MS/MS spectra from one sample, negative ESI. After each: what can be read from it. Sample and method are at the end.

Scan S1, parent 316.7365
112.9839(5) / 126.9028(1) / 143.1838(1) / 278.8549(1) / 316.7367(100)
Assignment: Likely inorganic or metal-containing ion. Eluted at 9.4 min. Collision energy 25.

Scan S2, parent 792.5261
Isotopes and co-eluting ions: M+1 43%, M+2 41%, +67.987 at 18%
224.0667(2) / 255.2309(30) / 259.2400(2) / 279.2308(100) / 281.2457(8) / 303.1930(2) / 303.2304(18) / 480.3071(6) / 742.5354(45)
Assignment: Tentatively the lipid PC 34:2 (C42H80NO8P, [M+Cl]-). Eluted at 9.2 min. Collision energy 25.
Peak assignments: m/z 255.2309 C16H31O2-; m/z 279.2308 C18H31O2-; m/z 281.2457 C18H33O2-; m/z 303.2304 C20H31O2-

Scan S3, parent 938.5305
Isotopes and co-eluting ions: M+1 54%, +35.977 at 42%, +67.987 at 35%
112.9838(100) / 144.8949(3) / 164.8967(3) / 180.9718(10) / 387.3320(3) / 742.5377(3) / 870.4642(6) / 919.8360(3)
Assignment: Probably PS 39:4, C45H80NO10P, as [M+CF3COO]-. This ion alone may not settle the call. Eluted at 9.3 min. Collision energy 25.

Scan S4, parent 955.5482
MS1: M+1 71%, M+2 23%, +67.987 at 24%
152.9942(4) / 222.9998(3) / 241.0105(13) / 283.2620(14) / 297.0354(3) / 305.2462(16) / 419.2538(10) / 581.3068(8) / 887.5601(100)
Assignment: Probably PI 38:3, C47H85O13P, as [M-H+HCOONa]-. This ion alone may not settle the call. Eluted at 9.5 min. Collision energy 25.
Peak assignments: m/z 283.2620 C18H35O2-; m/z 305.2462 C20H33O2-; m/z 581.3068 C27H50O11P-; m/z 887.5601 C47H84O13P- (CHNaO2 lost)

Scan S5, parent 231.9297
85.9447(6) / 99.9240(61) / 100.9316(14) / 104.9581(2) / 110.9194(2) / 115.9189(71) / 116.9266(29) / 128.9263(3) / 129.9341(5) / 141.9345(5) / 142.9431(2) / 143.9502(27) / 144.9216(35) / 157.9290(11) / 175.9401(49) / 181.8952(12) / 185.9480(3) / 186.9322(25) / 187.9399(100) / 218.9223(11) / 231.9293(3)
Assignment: Likely inorganic or metal-containing ion. Eluted at 9.4 min. Collision energy 25.

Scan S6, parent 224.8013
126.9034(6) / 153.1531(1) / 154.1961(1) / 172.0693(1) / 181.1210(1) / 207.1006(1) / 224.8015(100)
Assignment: Likely inorganic or metal-containing ion. This scan alone may not settle the call. Eluted at 9.5 min. Collision energy 25.

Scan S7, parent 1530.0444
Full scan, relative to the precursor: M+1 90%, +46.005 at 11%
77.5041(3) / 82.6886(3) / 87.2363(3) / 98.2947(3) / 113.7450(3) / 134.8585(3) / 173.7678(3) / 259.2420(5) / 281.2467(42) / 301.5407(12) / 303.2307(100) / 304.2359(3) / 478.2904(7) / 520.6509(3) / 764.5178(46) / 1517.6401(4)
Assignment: Ion formula C86H151N2O16P2-; adduct and structure open. Class: Glycerophospholipids. This ion alone may not settle the call. Eluted at 9.5 min. Collision energy 25.
Peak assignments: m/z 259.2420 C19H31-; m/z 281.2467 C18H33O2-; m/z 303.2307 C20H31O2-; m/z 478.2904 C23H45NO7P-

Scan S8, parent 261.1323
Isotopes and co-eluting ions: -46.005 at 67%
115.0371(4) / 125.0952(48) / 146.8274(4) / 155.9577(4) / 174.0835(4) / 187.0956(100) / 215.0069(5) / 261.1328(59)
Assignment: Tentative composition C12H21O6-. This scan alone may not settle the call. Eluted at 9.3 min. Collision energy 25.
Peak assignments: m/z 125.0952 C8H13O-; m/z 187.0956 C9H15O4- (C3H6O2 lost); m/z 261.1328 C12H21O6- (precursor)

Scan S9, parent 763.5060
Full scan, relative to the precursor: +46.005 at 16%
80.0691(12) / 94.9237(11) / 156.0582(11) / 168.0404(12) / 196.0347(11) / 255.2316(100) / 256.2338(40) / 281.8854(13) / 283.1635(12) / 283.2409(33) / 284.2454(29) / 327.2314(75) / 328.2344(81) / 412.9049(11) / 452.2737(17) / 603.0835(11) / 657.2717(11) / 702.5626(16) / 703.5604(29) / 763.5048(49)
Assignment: Ion formula C43H73NO8P-; adduct and structure open. The selected precursor is its M+1 isotope peak. Eluted at 9.5 min. Collision energy 25.

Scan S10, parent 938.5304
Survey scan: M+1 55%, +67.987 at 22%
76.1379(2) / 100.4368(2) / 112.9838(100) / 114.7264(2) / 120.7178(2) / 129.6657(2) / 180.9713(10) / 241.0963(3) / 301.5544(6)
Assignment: Tentatively the lipid PS 39:4 (C45H80NO10P, [M+CF3COO]-). This ion alone may not settle the call. Eluted at 9.2 min. Collision energy 25.
Peak assignments: m/z 180.9713 CH4F2O6P-

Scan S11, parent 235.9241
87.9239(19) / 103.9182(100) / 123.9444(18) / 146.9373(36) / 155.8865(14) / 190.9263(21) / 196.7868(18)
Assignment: Likely inorganic or metal-containing ion. Eluted at 9.4 min. Collision energy 25.

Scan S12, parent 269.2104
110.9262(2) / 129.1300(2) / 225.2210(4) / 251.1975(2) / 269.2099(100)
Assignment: Likely formula C16H30O3 ([M-H]-, ion C16H29O3-). Eluted at 9.4 min. Collision energy 25.

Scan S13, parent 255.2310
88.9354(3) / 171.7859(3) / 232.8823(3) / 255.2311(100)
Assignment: Tentative composition C16H31O2-. This scan alone may not settle the call. Eluted at 9.3 min. Collision energy 25.

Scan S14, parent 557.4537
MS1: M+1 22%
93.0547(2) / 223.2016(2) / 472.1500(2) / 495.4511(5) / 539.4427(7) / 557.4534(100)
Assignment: Tentative composition C36H61O4-. Eluted at 9.5 min. Collision energy 25.
Peak assignments: m/z 93.0547 C3H9O3-; m/z 539.4427 C36H59O3- (H2O lost); m/z 557.4534 C36H61O4- (precursor)
Ranked candidates for C36H62O4 [M-H]-: CCCCCC=CCC1C(CCCCCC)C=CC(CCCCCCCC(=O)O)C12CCCCCCC2C(=O)O: 12%; CCCCCC1C=CC2C(C=CC(CCCCCCCC(=O)O)C2CCCCCCCC(=O)O)C1CCCCC: 8%; CCCCCCC1C=CC2(CCCCCCC2C(=O)O)C(C=CCCCCCCCC(=O)O)C1CCCCCC: 6%; CCCCCC=CC1C(CCCCC)C=CC(CCCCCCCCC(=O)O)C12CCCCCCCC2C(=O)O: 4%; other: 70%

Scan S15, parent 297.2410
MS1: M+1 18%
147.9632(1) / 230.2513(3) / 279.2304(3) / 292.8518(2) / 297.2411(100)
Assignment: Tentative composition C18H33O3-. Eluted at 9.4 min. Collision energy 25.

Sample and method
Sample origin: Mus musculus
Acquired on: Thermo Q Exactive Plus Orbitrap
Method: negative mode, reversed phase C18
Time: 16 weeks
Genotype: wild type
Material: liver
Treatment: high-fat diet
Sample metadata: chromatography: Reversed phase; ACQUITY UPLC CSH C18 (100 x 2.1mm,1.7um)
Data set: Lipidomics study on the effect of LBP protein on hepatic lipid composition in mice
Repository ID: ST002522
